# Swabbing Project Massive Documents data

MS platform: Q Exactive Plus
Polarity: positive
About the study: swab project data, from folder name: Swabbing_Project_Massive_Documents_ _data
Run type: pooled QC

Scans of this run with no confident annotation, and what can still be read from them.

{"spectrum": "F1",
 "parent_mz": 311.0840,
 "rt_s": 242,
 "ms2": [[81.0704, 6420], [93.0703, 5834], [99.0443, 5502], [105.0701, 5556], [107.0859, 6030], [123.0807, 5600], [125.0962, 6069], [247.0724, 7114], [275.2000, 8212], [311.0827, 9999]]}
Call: Tentative composition C12H15N4O4S+. This scan alone may not settle the call. (p = 0.83).
Peak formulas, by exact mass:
81.0704: C6H9+
93.0703: C7H9+
99.0443: C5H7O2+
105.0701: C8H9+
107.0859: C8H11+
123.0807: C8H11O+
125.0962: C8H13O+
247.0724: C12H11N2O4+ (H4N2S lost)
311.0827: C12H15N4O4S+ precursor

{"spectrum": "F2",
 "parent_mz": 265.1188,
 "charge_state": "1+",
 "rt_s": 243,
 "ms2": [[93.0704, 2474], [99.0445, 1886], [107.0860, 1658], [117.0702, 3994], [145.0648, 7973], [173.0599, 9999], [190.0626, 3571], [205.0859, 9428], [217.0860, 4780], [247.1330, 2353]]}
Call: Tentative composition C13H17N2O4+. (p = 0.60).
Peak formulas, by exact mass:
93.0704: C7H9+
99.0445: C5H7O2+
107.0860: C8H11+
117.0702: C9H9+
145.0648: C10H9O+
173.0599: C11H9O2+ (C2H8N2O2 lost)
190.0626: C11H10O3+•
205.0859: C12H13O3+ (CH4N2O lost)

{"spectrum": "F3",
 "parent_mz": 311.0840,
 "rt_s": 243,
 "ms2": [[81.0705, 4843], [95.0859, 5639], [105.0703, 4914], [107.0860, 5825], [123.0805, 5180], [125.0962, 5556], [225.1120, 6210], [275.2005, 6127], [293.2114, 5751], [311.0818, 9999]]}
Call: [M+H]+ of C12H14N4O4S; probably Sulfadimethoxine, COc1cc(NS(=O)(=O)c2ccc(N)cc2)nc(OC)n1 or a near isomer. This scan alone may not settle the call. (p = 0.76).
Peak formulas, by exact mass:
81.0705: C6H9+
95.0859: C7H11+
105.0703: C8H9+
107.0860: C8H11+
123.0805: C8H11O+
125.0962: C8H13O+
225.1120: C10H15N3O3+•
311.0818: C12H15N4O4S+ precursor
Structure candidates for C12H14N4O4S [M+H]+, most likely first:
Sulfadimethoxine, COc1cc(NS(=O)(=O)c2ccc(N)cc2)nc(OC)n1 0.31
Sulfadoxine, COc1ncnc(NS(=O)(=O)c2ccc(N)cc2)c1OC 0.06
sulphamoprine, COc1cc(OC)nc(NS(=O)(=O)c2ccc(N)cc2)n1 0.05
something else 0.58
